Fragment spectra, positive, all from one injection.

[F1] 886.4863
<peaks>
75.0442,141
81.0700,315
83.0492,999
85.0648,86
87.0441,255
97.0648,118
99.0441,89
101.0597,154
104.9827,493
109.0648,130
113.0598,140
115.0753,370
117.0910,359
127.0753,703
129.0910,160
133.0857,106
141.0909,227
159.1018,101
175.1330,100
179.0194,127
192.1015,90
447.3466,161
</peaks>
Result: Low-mass fragments fit 159.1018 C8H15O3+, 141.0909 C8H13O2+, 133.0857 C6H13O3+, 129.0910 C7H13O2+, 127.0753 C7H11O2+, 117.0910 C6H13O2+, 115.0753 C6H11O2+, 113.0598 C6H9O2+, 109.0648 C7H9O+, 101.0597 C5H9O2+, 99.0441 C5H7O2+, 97.0648 C6H9O+, 87.0441 C4H7O2+, 85.0648 C5H9O+, 83.0492 C5H7O+, 81.0700 C6H9+, 75.0442 C3H7O2+. RT 455 s.

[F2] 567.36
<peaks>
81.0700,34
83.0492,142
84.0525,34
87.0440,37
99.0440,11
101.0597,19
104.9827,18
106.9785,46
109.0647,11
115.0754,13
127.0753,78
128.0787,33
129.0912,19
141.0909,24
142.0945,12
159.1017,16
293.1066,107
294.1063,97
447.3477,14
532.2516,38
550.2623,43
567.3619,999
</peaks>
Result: Low-mass fragments fit 159.1017 C8H15O3+, 141.0909 C8H13O2+, 129.0912 C7H13O2+, 127.0753 C7H11O2+, 115.0754 C6H11O2+, 109.0647 C7H9O+, 101.0597 C5H9O2+, 99.0440 C5H7O2+, 87.0440 C4H7O2+, 83.0492 C5H7O+, 81.0700 C6H9+. RT 407 s.

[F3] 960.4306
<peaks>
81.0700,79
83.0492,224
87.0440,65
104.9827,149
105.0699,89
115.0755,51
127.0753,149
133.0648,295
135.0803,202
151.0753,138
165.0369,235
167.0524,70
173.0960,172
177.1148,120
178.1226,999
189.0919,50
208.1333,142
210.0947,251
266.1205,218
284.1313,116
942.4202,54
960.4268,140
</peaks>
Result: Low-mass fragments fit 151.0753 C9H11O2+, 135.0803 C9H11O+, 127.0753 C7H11O2+, 115.0755 C6H11O2+, 105.0699 C8H9+, 87.0440 C4H7O2+, 83.0492 C5H7O+, 81.0700 C6H9+. RT 456 s.

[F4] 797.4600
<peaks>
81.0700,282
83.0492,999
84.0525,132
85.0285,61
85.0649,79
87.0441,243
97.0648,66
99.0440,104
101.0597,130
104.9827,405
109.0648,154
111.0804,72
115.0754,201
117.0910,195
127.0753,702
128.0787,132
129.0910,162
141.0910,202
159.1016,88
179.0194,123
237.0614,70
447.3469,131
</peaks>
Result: Low-mass fragments fit 159.1016 C8H15O3+, 141.0910 C8H13O2+, 129.0910 C7H13O2+, 127.0753 C7H11O2+, 117.0910 C6H13O2+, 115.0754 C6H11O2+, 111.0804 C7H11O+, 109.0648 C7H9O+, 101.0597 C5H9O2+, 99.0440 C5H7O2+, 97.0648 C6H9O+, 87.0441 C4H7O2+, 85.0649 C5H9O+, 85.0285 C4H5O2+, 83.0492 C5H7O+, 81.0700 C6H9+. RT 537 s.

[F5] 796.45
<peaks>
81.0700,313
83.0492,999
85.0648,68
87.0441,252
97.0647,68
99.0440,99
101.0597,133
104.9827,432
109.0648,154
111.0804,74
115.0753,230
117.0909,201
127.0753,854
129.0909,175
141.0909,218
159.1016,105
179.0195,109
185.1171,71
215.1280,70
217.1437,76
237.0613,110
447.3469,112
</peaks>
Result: Low-mass fragments fit 159.1016 C8H15O3+, 141.0909 C8H13O2+, 129.0909 C7H13O2+, 127.0753 C7H11O2+, 117.0909 C6H13O2+, 115.0753 C6H11O2+, 111.0804 C7H11O+, 109.0648 C7H9O+, 101.0597 C5H9O2+, 99.0440 C5H7O2+, 97.0647 C6H9O+, 87.0441 C4H7O2+, 85.0648 C5H9O+, 83.0492 C5H7O+, 81.0700 C6H9+. RT 538 s.

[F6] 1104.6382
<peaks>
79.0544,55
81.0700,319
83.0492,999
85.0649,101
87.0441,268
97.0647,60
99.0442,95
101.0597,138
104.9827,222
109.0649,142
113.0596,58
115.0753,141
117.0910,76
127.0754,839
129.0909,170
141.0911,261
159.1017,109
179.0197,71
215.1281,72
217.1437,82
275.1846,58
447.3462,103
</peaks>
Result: Low-mass fragments fit 159.1017 C8H15O3+, 141.0911 C8H13O2+, 129.0909 C7H13O2+, 127.0754 C7H11O2+, 117.0910 C6H13O2+, 115.0753 C6H11O2+, 113.0596 C6H9O2+, 109.0649 C7H9O+, 101.0597 C5H9O2+, 99.0442 C5H7O2+, 97.0647 C6H9O+, 87.0441 C4H7O2+, 85.0649 C5H9O+, 83.0492 C5H7O+, 81.0700 C6H9+, 79.0544 C6H7+. RT 530 s.

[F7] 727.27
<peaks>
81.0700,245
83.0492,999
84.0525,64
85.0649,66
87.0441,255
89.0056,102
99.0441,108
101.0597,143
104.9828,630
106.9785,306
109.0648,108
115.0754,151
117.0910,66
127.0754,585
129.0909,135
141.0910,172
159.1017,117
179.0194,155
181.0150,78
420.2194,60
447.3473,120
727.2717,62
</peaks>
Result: Low-mass fragments fit 159.1017 C8H15O3+, 141.0910 C8H13O2+, 129.0909 C7H13O2+, 127.0754 C7H11O2+, 117.0910 C6H13O2+, 115.0754 C6H11O2+, 109.0648 C7H9O+, 101.0597 C5H9O2+, 99.0441 C5H7O2+, 87.0441 C4H7O2+, 85.0649 C5H9O+, 83.0492 C5H7O+, 81.0700 C6H9+. RT 507 s.

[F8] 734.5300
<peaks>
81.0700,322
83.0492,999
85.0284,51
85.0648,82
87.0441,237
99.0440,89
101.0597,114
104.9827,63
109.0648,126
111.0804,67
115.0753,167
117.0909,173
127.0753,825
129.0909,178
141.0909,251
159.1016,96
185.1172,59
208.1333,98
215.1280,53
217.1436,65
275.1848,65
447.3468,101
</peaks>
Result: Low-mass fragments fit 159.1016 C8H15O3+, 141.0909 C8H13O2+, 129.0909 C7H13O2+, 127.0753 C7H11O2+, 117.0909 C6H13O2+, 115.0753 C6H11O2+, 111.0804 C7H11O+, 109.0648 C7H9O+, 101.0597 C5H9O2+, 99.0440 C5H7O2+, 87.0441 C4H7O2+, 85.0648 C5H9O+, 85.0284 C4H5O2+, 83.0492 C5H7O+, 81.0700 C6H9+. RT 505 s.

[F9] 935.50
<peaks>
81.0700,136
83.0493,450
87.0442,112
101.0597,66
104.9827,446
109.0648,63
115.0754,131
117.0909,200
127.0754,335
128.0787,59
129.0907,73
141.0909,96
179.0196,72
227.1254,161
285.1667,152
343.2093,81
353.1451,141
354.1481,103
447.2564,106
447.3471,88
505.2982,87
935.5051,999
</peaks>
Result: Low-mass fragments fit 141.0909 C8H13O2+, 129.0907 C7H13O2+, 127.0754 C7H11O2+, 117.0909 C6H13O2+, 115.0754 C6H11O2+, 109.0648 C7H9O+, 101.0597 C5H9O2+, 87.0442 C4H7O2+, 83.0493 C5H7O+, 81.0700 C6H9+. RT 513 s.

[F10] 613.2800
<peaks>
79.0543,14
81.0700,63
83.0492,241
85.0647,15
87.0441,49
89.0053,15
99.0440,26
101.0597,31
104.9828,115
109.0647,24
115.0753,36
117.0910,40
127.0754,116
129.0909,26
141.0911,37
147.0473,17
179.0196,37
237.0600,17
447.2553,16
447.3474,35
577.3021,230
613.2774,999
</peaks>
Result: Low-mass fragments fit 141.0911 C8H13O2+, 129.0909 C7H13O2+, 127.0754 C7H11O2+, 117.0910 C6H13O2+, 115.0753 C6H11O2+, 109.0647 C7H9O+, 101.0597 C5H9O2+, 99.0440 C5H7O2+, 87.0441 C4H7O2+, 85.0647 C5H9O+, 83.0492 C5H7O+, 81.0700 C6H9+, 79.0543 C6H7+. RT 542 s.

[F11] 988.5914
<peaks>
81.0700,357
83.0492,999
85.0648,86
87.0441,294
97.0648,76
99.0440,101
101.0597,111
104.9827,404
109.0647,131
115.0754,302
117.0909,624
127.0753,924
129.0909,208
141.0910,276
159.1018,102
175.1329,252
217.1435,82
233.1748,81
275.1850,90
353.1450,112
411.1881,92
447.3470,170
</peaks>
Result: Low-mass fragments fit 159.1018 C8H15O3+, 141.0910 C8H13O2+, 129.0909 C7H13O2+, 127.0753 C7H11O2+, 117.0909 C6H13O2+, 115.0754 C6H11O2+, 109.0647 C7H9O+, 101.0597 C5H9O2+, 99.0440 C5H7O2+, 97.0648 C6H9O+, 87.0441 C4H7O2+, 85.0648 C5H9O+, 83.0492 C5H7O+, 81.0700 C6H9+. RT 540 s.

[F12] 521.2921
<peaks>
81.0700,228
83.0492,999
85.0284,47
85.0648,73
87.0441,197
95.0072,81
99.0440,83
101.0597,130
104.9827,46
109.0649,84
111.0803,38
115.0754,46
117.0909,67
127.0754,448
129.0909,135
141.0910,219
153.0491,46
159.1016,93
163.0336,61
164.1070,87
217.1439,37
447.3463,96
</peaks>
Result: Low-mass fragments fit 164.1070 C10H14NO+, 159.1016 C8H15O3+, 141.0910 C8H13O2+, 129.0909 C7H13O2+, 127.0754 C7H11O2+, 117.0909 C6H13O2+, 109.0649 C7H9O+, 101.0597 C5H9O2+, 99.0440 C5H7O2+, 87.0441 C4H7O2+, 85.0648 C5H9O+, 83.0492 C5H7O+, 81.0700 C6H9+. RT 413 s.

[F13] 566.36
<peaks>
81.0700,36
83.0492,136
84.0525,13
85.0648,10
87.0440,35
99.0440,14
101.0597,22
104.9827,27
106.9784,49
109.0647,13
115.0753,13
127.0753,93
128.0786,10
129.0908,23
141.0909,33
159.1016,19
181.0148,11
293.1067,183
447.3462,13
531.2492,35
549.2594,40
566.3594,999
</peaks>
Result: Low-mass fragments fit 159.1016 C8H15O3+, 141.0909 C8H13O2+, 129.0908 C7H13O2+, 127.0753 C7H11O2+, 115.0753 C6H11O2+, 109.0647 C7H9O+, 101.0597 C5H9O2+, 99.0440 C5H7O2+, 87.0440 C4H7O2+, 85.0648 C5H9O+, 83.0492 C5H7O+, 81.0700 C6H9+. RT 407 s.

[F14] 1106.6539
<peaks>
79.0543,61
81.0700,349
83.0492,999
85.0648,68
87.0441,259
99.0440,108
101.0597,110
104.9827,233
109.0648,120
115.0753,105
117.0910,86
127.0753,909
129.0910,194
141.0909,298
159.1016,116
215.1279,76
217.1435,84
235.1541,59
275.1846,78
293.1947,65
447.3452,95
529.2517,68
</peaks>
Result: Low-mass fragments fit 159.1016 C8H15O3+, 141.0909 C8H13O2+, 129.0910 C7H13O2+, 127.0753 C7H11O2+, 117.0910 C6H13O2+, 115.0753 C6H11O2+, 109.0648 C7H9O+, 101.0597 C5H9O2+, 99.0440 C5H7O2+, 87.0441 C4H7O2+, 85.0648 C5H9O+, 83.0492 C5H7O+, 81.0700 C6H9+, 79.0543 C6H7+. RT 510 s.

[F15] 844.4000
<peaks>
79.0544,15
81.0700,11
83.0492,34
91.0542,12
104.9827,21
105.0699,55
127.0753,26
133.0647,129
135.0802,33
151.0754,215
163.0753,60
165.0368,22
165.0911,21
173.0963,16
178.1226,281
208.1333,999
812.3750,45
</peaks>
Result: Low-mass fragments fit 151.0754 C9H11O2+, 105.0699 C8H9+. RT 410 s.

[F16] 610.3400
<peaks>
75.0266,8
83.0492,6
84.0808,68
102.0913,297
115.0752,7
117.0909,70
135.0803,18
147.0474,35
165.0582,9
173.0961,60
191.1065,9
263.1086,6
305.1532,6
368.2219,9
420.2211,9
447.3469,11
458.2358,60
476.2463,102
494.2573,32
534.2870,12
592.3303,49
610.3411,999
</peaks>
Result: Low-mass fragments fit 135.0803 C9H11O+, 117.0909 C6H13O2+, 102.0913 C5H12NO+, 84.0808 C5H10N+. RT 417 s.

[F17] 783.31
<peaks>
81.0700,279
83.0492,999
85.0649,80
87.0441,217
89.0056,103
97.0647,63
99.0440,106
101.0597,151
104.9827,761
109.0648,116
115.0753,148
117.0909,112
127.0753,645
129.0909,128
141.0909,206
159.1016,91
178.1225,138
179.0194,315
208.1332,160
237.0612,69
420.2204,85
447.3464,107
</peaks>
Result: Low-mass fragments fit 159.1016 C8H15O3+, 141.0909 C8H13O2+, 129.0909 C7H13O2+, 127.0753 C7H11O2+, 117.0909 C6H13O2+, 115.0753 C6H11O2+, 109.0648 C7H9O+, 101.0597 C5H9O2+, 99.0440 C5H7O2+, 97.0647 C6H9O+, 87.0441 C4H7O2+, 85.0649 C5H9O+, 83.0492 C5H7O+, 81.0700 C6H9+. RT 537 s.

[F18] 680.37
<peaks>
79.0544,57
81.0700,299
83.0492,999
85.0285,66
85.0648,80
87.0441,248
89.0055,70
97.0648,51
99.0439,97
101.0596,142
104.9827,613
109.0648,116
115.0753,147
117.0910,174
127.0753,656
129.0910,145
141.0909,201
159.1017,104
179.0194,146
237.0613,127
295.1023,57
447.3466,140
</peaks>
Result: Low-mass fragments fit 159.1017 C8H15O3+, 141.0909 C8H13O2+, 129.0910 C7H13O2+, 127.0753 C7H11O2+, 117.0910 C6H13O2+, 115.0753 C6H11O2+, 109.0648 C7H9O+, 101.0596 C5H9O2+, 99.0439 C5H7O2+, 97.0648 C6H9O+, 87.0441 C4H7O2+, 85.0648 C5H9O+, 85.0285 C4H5O2+, 83.0492 C5H7O+, 81.0700 C6H9+, 79.0544 C6H7+. RT 579 s.

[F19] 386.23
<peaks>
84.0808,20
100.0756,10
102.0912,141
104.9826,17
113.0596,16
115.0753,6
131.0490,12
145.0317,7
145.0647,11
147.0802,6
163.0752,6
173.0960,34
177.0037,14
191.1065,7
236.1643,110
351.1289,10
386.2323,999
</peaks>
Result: Low-mass fragments fit 113.0596 C6H9O2+, 102.0912 C5H12NO+, 100.0756 C5H10NO+, 84.0808 C5H10N+. RT 419 s.

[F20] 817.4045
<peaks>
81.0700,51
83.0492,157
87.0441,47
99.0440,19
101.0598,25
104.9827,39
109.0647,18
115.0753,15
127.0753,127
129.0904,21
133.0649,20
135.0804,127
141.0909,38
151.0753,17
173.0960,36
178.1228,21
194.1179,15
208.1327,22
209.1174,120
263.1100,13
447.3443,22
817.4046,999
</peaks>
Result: Low-mass fragments fit 151.0753 C9H11O2+, 141.0909 C8H13O2+, 135.0804 C9H11O+, 127.0753 C7H11O2+, 115.0753 C6H11O2+, 109.0647 C7H9O+, 101.0598 C5H9O2+, 99.0440 C5H7O2+, 87.0441 C4H7O2+, 83.0492 C5H7O+, 81.0700 C6H9+. RT 489 s.

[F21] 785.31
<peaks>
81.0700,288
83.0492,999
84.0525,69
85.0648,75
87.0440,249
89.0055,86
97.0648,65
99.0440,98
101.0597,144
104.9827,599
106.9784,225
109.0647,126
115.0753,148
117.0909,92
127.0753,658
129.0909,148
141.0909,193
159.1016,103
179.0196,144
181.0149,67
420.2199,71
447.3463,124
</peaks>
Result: Low-mass fragments fit 159.1016 C8H15O3+, 141.0909 C8H13O2+, 129.0909 C7H13O2+, 127.0753 C7H11O2+, 117.0909 C6H13O2+, 115.0753 C6H11O2+, 109.0647 C7H9O+, 101.0597 C5H9O2+, 99.0440 C5H7O2+, 97.0648 C6H9O+, 87.0440 C4H7O2+, 85.0648 C5H9O+, 83.0492 C5H7O+, 81.0700 C6H9+. RT 547 s.

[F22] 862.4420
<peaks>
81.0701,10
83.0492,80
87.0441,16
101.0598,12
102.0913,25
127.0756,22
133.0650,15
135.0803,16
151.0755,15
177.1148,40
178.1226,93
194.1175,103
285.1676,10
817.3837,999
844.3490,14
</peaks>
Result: Low-mass fragments fit 83.0492 C5H7O+. RT 413 s.

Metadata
Source given for the study: environmental samples
MS platform: Q Exactive
Preparation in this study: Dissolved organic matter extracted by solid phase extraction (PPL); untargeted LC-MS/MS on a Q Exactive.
This injection: setting: coral reef incubation experiment; extract: solid phase extraction PPL; material: coral reef dissolved organic matter (PPL extract)
Data set: Coral reef DOM - REACTOME Hawaii 2017
